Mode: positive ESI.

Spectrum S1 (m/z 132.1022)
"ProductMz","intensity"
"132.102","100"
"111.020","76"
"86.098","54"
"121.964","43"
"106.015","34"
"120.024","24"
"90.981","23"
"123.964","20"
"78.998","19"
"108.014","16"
The ion is C6H14NO2+. Some main peaks are unassigned, so the spectrum may be mixed. Retention time: 816 s.

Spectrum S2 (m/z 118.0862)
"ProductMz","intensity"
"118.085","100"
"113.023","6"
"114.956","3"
Best ion formula, uncertain: C5H12NO2+. This scan alone may not settle the call. Retention time: 830 s.

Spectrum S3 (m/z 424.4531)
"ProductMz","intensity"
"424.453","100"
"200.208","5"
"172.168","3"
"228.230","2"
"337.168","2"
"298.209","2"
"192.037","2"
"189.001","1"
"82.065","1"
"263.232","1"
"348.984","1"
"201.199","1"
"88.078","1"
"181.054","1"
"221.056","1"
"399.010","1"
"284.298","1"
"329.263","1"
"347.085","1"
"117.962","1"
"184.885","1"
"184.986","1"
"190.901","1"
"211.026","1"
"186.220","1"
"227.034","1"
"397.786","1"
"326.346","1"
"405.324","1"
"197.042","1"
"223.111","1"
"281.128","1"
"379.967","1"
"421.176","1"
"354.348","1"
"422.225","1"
Best ion formula, uncertain: C28H58NO+. This scan alone may not settle the call. Retention time: 824 s.

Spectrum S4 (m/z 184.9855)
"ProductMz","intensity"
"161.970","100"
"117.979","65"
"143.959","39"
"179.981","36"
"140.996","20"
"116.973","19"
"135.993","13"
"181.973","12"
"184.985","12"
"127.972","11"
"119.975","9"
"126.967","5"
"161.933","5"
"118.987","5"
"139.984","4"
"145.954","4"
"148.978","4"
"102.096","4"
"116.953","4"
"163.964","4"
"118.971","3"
Reads as inorganic or metal-containing ion. (p = 0.80). Retention time: 832 s.

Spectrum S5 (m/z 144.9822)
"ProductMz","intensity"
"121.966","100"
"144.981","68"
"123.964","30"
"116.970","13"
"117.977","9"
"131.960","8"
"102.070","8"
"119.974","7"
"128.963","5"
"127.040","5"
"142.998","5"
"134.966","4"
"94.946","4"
Reads as inorganic or metal-containing ion. (p = 0.80). Retention time: 808 s.

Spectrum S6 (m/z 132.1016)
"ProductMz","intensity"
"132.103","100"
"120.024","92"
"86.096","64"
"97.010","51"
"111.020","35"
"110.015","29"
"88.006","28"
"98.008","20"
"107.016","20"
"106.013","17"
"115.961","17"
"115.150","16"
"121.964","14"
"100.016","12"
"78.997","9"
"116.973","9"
The ion is C6H14NO2+. Some main peaks are unassigned, so the spectrum may be mixed. Retention time: 800 s.

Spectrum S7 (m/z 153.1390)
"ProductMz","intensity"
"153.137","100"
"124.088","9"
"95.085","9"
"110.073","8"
Best ion formula, uncertain: C9H17N2+. This scan alone may not settle the call. Retention time: 822 s.

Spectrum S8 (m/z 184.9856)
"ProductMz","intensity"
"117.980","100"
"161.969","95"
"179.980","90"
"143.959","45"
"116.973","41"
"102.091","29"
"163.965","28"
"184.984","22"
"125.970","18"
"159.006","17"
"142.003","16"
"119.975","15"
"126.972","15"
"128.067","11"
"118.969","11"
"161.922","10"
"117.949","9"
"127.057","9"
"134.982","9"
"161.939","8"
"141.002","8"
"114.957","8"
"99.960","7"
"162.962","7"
Reads as inorganic or metal-containing ion. (p = 0.80). Retention time: 831 s.

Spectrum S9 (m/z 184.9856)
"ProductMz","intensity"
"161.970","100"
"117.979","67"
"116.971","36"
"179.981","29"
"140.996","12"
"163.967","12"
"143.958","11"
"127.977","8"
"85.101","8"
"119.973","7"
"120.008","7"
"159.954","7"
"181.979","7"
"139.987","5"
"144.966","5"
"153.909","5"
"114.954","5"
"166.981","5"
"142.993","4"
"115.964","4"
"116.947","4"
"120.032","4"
Reads as inorganic or metal-containing ion. (p = 0.80). Retention time: 802 s.

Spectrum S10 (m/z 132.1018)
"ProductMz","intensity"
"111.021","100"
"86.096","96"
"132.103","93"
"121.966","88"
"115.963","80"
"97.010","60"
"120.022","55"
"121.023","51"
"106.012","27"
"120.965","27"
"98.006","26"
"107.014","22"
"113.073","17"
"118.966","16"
The ion is C6H14NO2+. This scan alone may not settle the call. Some main peaks are unassigned, so the spectrum may be mixed. Retention time: 823 s.

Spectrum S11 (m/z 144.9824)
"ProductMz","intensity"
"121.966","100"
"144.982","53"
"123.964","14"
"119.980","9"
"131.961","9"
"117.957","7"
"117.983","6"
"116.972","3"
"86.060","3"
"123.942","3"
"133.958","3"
Reads as inorganic or metal-containing ion. (p = 0.80). Retention time: 807 s.

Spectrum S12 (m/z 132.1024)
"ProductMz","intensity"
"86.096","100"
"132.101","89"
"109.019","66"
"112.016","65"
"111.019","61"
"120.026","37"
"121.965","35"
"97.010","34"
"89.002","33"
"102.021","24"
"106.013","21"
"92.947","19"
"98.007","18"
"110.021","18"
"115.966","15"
Tentatively Leucine, CC(C)CC(N)C(=O)O or a related isomer (C6H13NO2, [M+H]+). Some main peaks are unassigned, so the spectrum may be mixed. Retention time: 806 s.

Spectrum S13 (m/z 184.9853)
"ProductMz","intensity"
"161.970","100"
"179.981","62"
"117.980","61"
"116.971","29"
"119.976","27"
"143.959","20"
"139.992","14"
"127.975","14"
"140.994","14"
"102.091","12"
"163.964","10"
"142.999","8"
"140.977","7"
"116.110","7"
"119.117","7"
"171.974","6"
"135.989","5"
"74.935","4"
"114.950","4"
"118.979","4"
Reads as inorganic or metal-containing ion. (p = 0.80). Retention time: 800 s.

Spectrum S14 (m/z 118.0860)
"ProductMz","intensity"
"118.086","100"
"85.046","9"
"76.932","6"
Best ion formula, uncertain: C5H12NO2+. This scan alone may not settle the call. Retention time: 796 s.

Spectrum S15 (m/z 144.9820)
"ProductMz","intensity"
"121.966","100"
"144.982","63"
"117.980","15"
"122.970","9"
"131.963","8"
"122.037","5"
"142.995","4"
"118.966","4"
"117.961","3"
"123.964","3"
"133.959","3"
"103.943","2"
Reads as inorganic or metal-containing ion. (p = 0.80). Retention time: 805 s.

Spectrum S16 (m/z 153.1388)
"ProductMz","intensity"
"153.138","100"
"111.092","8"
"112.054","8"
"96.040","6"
The ion is C9H17N2+. Retention time: 826 s.

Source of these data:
Source: Mus musculus
Acquired on: maXis
Sample: material: small intestine; treatment: control with PIC
Dataset: CalTech murine model autism study
Tags: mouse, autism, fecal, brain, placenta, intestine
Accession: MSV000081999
